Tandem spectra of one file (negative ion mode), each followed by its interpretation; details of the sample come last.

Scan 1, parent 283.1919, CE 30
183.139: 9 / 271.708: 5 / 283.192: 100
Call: Tentative composition C16H27O4-. This scan alone may not settle the call. tR 266 s.

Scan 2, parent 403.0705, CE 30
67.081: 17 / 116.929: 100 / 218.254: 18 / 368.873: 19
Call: Reads as inorganic or metal-containing ion. tR 263 s.

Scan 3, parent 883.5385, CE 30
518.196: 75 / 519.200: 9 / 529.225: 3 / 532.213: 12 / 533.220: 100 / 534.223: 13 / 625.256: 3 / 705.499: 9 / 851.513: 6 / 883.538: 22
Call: Tentative composition C55H71N4O6-. Likely class: Tetrapyrroles and derivatives. tR 448 s.
Structure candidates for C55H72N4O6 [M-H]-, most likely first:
  Pheophytin-b, C=Cc1c(C)c2cc3nc(c4c5[nH]c(cc6nc(cc1[nH]2)C(C=O)=C6CC)c(C)c5C(=O)C4C(=O)OC)C(CCC(=O)OCC=C(C)CCCC(C)CCCC(C)CCCC(C)C)C3C (0.30)
  C=CC1=C(C=O)c2cc3[nH]c(c4c5[nH]c(cc6nc(cc1n2)C(C)=C6CC)c(C)c5C(O)=C4C(=O)OC)C(CCC(=O)OCC=C(C)CCCC(C)CCCC(C)CCCC(C)C)C3C (0.04)
  CC=C1C2=CC3=NC4=C(C5=NC(=CC6=NC(=CC(=N2)C1C)C(C(C)=O)=C6C)C(C)C5CCC(=O)OCC=C(C)CCCC(C)CCCC(C)CCCC(C)C)C(C(=O)OC)C(=O)C4=C3C (0.04)
  something else (0.62)

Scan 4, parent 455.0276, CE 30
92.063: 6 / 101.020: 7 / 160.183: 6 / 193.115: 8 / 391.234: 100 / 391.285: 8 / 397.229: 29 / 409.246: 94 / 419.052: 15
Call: Unassigned. The spectrum may be mixed. tR 346 s.

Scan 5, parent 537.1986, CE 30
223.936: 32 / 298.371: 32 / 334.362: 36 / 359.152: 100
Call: Tentative composition C26H33O12-. tR 243 s.

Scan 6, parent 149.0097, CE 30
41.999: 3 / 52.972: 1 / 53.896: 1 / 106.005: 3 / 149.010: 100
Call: Tentative composition C4H5O6-. tR 402 s.

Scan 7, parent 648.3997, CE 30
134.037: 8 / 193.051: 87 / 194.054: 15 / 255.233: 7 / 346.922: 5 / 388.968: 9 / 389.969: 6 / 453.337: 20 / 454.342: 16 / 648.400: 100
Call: Likely formula C40H56O7 ([M-H]-, ion C40H55O7-). What was isolated is the M+1 isotope of that ion. tR 383 s.

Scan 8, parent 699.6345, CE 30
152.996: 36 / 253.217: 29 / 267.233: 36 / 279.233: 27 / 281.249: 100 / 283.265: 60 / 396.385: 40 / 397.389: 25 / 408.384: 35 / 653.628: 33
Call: The ion is C42H84NO6-. What was isolated is the M+1 isotope of that ion. The spectrum may be mixed. tR 417 s.

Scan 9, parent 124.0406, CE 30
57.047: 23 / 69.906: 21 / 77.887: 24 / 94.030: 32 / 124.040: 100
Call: Likely formula C6H7NO2 ([M-H]-, ion C6H6NO2-). The spectrum may be mixed. tR 280 s.

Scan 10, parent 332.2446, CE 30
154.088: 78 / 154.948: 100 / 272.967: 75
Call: Tentative composition C17H34NO5-. tR 357 s.

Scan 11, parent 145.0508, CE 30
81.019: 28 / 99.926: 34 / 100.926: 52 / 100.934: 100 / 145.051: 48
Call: Tentative composition C6H9O4-. Much of the strong signal is not assigned to this ion. The spectrum may be mixed. tR 275 s.

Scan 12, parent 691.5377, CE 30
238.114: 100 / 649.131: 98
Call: Reads as inorganic or metal-containing ion. This scan alone may not settle the call. tR 450 s.

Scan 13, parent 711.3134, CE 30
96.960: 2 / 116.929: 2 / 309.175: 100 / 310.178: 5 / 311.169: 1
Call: Ranked ion formulas (unconfirmed): C28H55O18S- 0.38. tR 334 s.

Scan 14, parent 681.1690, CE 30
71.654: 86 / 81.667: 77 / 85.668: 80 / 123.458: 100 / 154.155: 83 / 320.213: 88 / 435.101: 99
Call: Tentative composition C30H33O18-. Much of the strong signal is not assigned to this ion. tR 368 s.

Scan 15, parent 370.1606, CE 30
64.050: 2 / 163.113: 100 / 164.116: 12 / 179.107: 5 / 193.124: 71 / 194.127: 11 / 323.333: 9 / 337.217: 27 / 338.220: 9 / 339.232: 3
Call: Ranked ion formulas (unconfirmed): C20H24N3O2S- 0.72. The first would be C20H25N3O2S as [M-H]-. If C20H24N3O2S-: peaks explained: 193.124 C12H17O2-, 163.113 C11H15O-. The spectrum may be mixed. tR 425 s.

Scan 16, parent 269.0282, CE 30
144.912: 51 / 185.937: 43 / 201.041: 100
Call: Tentative composition C9H10NaO8-. Another ion of the same compound would help confirm this. The spectrum may be mixed. tR 279 s.

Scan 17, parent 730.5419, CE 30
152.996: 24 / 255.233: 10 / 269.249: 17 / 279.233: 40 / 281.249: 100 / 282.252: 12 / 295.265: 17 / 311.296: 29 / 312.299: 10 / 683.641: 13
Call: Likely formula C40H78NO8P ([M-H]-, ion C40H77NO8P-). Likely class: Glycerophospholipids. The spectrum may be mixed. tR 408 s.

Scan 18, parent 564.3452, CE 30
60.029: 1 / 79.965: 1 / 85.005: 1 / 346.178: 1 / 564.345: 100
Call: Fragments: 346.178 C18H24N3O4-, 85.005 C2HN2O2-. Tentative composition C33H46N3O5-. tR 438 s.
Structure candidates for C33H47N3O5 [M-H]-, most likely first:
  CC(C)(C)c1cc(Cn2c(=O)[nH]c(=O)n(Cc3cc(C(C)(C)C)c(O)c(C(C)(C)C)c3)c2=O)cc(C(C)(C)C)c1O (0.37)
  something else (0.63)

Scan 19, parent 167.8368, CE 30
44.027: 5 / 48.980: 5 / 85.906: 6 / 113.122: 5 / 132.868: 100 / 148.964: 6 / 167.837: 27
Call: Reads as inorganic or metal-containing ion. tR 360 s.

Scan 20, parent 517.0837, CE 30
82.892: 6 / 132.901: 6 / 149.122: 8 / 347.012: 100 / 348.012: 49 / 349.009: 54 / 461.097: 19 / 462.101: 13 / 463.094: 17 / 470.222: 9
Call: Ranked ion formulas (unconfirmed): C28H16F3N2O3S- 0.31. The spectrum may be mixed. tR 362 s.

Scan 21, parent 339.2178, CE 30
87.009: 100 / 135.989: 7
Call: A weak lead: FA 18:3;O, C18H30O3, [M+HCOO]-. Another ion of the same compound would help confirm this. tR 386 s.

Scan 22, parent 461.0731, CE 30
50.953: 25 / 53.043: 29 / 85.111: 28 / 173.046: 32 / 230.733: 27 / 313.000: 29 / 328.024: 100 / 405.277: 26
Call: Likely formula C21H18O12 ([M-H]-, ion C21H17O12-). The spectrum may be mixed. tR 251 s.
Structure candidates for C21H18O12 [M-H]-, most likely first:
  COc1c(O)cc2c(=O)oc3c(OC)c(OC4OCC(O)C(O)C4O)cc4c(=O)oc1c2c34 (0.42)
  COc1cc2c(=O)oc3c(OC4OC(CO)C(O)C4O)c(OC)cc4c(=O)oc(c1O)c2c34 (0.06)
  COc1cc2c(=O)oc3c(OC)c(OC4OC(CO)C(O)C4O)cc4c(=O)oc(c1O)c2c34 (0.04)
  something else (0.48)

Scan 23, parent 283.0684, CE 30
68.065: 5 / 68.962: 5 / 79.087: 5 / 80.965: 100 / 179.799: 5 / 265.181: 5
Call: Ranked ion formulas (unconfirmed): C10H19O5S2- 0.08. tR 292 s.

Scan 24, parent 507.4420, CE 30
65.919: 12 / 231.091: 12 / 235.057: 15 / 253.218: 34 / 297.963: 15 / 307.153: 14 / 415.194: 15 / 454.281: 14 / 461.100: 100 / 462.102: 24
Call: Tentative composition C32H59O4-. Much of the strong signal is not assigned to this ion. tR 448 s.

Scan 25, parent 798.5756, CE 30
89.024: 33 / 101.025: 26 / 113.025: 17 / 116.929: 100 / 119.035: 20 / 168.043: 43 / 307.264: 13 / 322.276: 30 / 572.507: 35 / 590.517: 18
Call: The ion is C44H80NO11-. tR 414 s.

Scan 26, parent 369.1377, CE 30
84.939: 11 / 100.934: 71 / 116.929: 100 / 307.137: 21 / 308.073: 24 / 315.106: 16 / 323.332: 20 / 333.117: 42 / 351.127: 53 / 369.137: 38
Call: Mass differences fit H2O to 351.127, 2 H2O to 333.117, 3 H2O to 315.106. tR 337 s.

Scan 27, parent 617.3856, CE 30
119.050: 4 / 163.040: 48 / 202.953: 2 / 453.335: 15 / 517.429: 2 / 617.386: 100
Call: Assigned ions: 163.040 C9H7O3-, 119.050 C8H7O-. Tentative composition C39H53O6-. tR 379 s.

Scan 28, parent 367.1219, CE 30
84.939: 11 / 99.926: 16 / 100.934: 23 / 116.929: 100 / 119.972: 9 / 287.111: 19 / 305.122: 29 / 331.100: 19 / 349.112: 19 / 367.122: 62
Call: Unknown. The spectrum may be mixed. tR 347 s.

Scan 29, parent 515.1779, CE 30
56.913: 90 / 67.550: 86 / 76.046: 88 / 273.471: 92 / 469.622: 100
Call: Tentative composition C23H31O13-. Another ion of the same compound would help confirm this. Much of the strong signal is not assigned to this ion. tR 222 s.

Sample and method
Organism: Chryseobacterium timonianum
MS platform: Thermo Orbitrap Exploris 120
Study design: Psychrophilic and thermophilic bacterial isolates from raw cow milk were re-inoculated into sterilized milk to profile their metabolites. The study asks how the two groups differ in metabolic signatures relevant to milk spoilage and safety. Each isolate has one run per ion mode.
Run details: material: sterilized milk culture; strain: isolate G5; group: psychrophile; treatment: psychrophilic isolate inoculated, 6.5 C for 10 days; method: negative ion mode
Dataset: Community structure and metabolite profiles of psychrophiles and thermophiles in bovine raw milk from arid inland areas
